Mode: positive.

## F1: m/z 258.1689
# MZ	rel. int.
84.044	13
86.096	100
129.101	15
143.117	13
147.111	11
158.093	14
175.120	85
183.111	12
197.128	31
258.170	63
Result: Best ion formula, uncertain: C13H24NO4+. This spectrum alone may not be enough to confirm it. (p = 0.56). Elutes at 105 s.
Peak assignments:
84.044 C4H6NO+
86.096 C5H12N+
258.170 C13H24NO4+ (precursor)
Candidates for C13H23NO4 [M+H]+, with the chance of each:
4-oxo-4-(2,2,6,6-tetramethylpiperidin-4-yl)oxybutanoic acid, CC1(C)CC(OC(=O)CCC(=O)O)CC(C)(C)N1 22%
other 78%

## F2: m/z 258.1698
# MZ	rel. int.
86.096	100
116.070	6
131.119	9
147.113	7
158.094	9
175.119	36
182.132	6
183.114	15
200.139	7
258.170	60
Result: Small ions: 116.070 C5H10NO2+, 86.096 C5H12N+. Often a marker: 86.096 (leucine or isoleucine immonium); isomers are possible. Ranked ion formulas (unconfirmed): C13H24NO4+, score 0.46. Elutes at 107 s.

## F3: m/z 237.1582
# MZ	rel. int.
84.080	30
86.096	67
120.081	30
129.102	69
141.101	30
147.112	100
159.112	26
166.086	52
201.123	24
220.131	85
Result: Ion formula C13H21N2O2+; adduct and structure open. This scan alone may not settle the call. (p = 0.91). Elutes at 106 s.
Peak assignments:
84.080 C5H10N+
86.096 C5H12N+
120.081 C8H10N+
129.102 C6H13N2O+
141.101 C7H13N2O+
147.112 C6H15N2O2+
159.112 C7H15N2O2+
166.086 C9H12NO2+

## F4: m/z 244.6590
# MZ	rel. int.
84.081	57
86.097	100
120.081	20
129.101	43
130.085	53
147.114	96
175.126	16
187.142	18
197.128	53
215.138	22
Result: Unknown. Elutes at 106 s.

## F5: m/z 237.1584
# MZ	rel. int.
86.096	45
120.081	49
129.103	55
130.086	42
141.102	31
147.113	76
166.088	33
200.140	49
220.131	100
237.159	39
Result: Ion formula C13H21N2O2+; adduct and structure open. This scan alone may not settle the call. (p = 0.91). Elutes at 104 s.
Peak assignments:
86.096 C5H12N+
120.081 C8H10N+
129.103 C6H13N2O+
130.086 C6H12NO2+
141.102 C7H13N2O+
147.113 C6H15N2O2+
220.131 C13H18NO2+
237.159 C13H21N2O2+ (precursor)

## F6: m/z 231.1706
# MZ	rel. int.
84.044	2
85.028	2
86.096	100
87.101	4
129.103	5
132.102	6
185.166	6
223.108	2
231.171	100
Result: Tentatively H-Ile-Val-OH, CCC(C)C(N)C(=O)NC(C(=O)O)C(C)C or a related isomer (C11H22N2O3, [M+H]+). Likely class: Carboxylic acids and derivatives. (p = 0.55). Elutes at 103 s.
Peak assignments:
86.096 C5H12N+
129.103 C6H13N2O+
132.102 C6H14NO2+
185.166 C10H21N2O+
231.171 C11H23N2O3+ (precursor)
Candidates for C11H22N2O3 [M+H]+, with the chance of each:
H-Ile-Val-OH, CCC(C)C(N)C(=O)NC(C(=O)O)C(C)C 50%
Leucylvaline, CC(C)CC(N)C(=O)NC(C(=O)O)C(C)C 6%
other 44%

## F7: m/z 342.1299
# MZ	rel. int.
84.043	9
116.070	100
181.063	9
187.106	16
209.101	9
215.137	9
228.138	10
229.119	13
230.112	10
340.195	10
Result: Likely formula C14H19N3O7 ([M+H]+, ion C14H20N3O7+). This scan alone may not settle the call. (p = 0.84). Elutes at 102 s.
Peak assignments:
84.043 C4H6NO+
116.070 C5H10NO2+
187.106 C8H15N2O3+
209.101 C8H17O6+
229.119 C10H17N2O4+
230.112 C9H16N3O4+
Candidates, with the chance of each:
O=C(O)CC(NC(=O)C1CCC(=O)N1)C(=O)N1CCCC1C(=O)O as [M+H]+ (in silico) 12%
Glu-Asp-Pro, NC(CCC(=O)O)C(=O)NC(CC(=O)O)C(=O)N1CCCC1C(=O)O as [M+H-H2O]+ 4%
other 84%

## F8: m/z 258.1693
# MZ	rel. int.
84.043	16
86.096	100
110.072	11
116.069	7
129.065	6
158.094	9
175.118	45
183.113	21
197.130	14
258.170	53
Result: Small ions: 116.069 C5H10NO2+, 86.096 C5H12N+. Often a marker: 86.096 (leucine or isoleucine immonium); isomers are possible. Elutes at 106 s.

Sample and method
Sample origin: Mus musculus
MS platform: maXis
Preparation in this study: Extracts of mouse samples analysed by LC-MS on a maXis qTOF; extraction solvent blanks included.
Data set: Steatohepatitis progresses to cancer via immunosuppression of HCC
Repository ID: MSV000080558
